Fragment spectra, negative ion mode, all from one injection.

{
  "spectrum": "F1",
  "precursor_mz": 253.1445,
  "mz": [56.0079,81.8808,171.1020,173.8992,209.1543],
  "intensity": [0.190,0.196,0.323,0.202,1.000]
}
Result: Ion C14H21O4-, likely [M-H]- of C14H22O4; structure open. Confidence 0.83. The spectrum may be mixed. Observed at 2.2 min. Energy setting: 30.
Ranked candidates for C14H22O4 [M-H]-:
  0.26 C=C1C(=O)OC(CCCCCCCC)C1C(=O)O
  0.06 4-methyl-2-octyl-5-oxo-2H-furan-3-carboxylic acid, CCCCCCCCC1OC(=O)C(C)=C1C(=O)O
  0.68 none of these
Fragment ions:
  171.1020 C9H15O3- (loss of C5H6O)
  209.1543 C13H21O2- (loss of CO2)

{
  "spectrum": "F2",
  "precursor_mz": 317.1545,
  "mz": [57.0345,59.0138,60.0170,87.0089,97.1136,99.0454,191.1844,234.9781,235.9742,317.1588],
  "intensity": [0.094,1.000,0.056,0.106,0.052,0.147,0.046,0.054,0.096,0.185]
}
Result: Tentative formulas, best first: C22H21O2- 0.81. The first would be C22H22O2 as [M-H]-. Assuming C22H21O2-: main product ions: 99.0454 C5H7O2-, 59.0138 C2H3O2-, 57.0345 C3H5O-. The spectrum may be mixed. Observed at 2.2 min. Energy setting: 30.

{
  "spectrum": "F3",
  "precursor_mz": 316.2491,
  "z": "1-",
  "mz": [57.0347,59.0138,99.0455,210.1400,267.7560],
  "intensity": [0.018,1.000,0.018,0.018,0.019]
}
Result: Ion formula C17H34NO4-; adduct and structure open. This scan alone may not settle the call. Confidence 0.95. Observed at 2.2 min. Energy setting: 30.
Fragment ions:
  59.0138 C2H3O2-

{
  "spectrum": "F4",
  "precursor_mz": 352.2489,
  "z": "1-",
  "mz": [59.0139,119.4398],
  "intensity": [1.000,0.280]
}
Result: Ion formula C20H34NO4-; adduct and structure open. This scan alone may not settle the call. Confidence 0.96. Observed at 2.2 min. Energy setting: 30.
Fragment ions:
  59.0139 C2H3O2-

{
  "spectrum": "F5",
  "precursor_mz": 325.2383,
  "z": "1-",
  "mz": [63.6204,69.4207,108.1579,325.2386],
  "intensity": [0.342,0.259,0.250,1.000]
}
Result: Ion formula probably C19H33O4-. This scan alone may not settle the call. The spectrum may be mixed. Observed at 2.2 min. Energy setting: 30.

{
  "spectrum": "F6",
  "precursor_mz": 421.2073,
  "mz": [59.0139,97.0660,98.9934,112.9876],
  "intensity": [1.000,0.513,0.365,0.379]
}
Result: Ion formula probably C19H33O10-. Confidence 0.59. The spectrum may be mixed. Observed at 2.2 min. Energy setting: 30.
Fragment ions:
  59.0139 C2H3O2-
  97.0660 C6H9O-
  112.9876 C4HO4-

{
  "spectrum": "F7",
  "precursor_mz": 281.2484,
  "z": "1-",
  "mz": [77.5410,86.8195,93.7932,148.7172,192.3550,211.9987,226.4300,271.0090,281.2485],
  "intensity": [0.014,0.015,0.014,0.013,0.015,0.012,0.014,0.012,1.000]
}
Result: Ion formula probably C18H33O2-. This scan alone may not settle the call. Observed at 2.2 min. Energy setting: 30.

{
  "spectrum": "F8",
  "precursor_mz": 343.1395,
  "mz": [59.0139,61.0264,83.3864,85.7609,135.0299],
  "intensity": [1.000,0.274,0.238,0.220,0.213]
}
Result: Ion formula C16H23O8-; adduct and structure open. Confidence 0.90. The spectrum may be mixed. Observed at 2.2 min. Energy setting: 30.
Fragment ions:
  59.0139 C2H3O2-
  135.0299 C4H7O5-

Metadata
Species: Caenorhabditis elegans
MS platform: Thermo Orbitrap ID-X Tribrid
Time: day 1 adult
Genotype: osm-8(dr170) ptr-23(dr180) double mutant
Material: whole worms (day 1 adults)
Method: negative mode lipidomics, C18
Medium: NGM plates with OP50, 51 mM NaCl
Run details: sample source: C.Elegans tissue
Project: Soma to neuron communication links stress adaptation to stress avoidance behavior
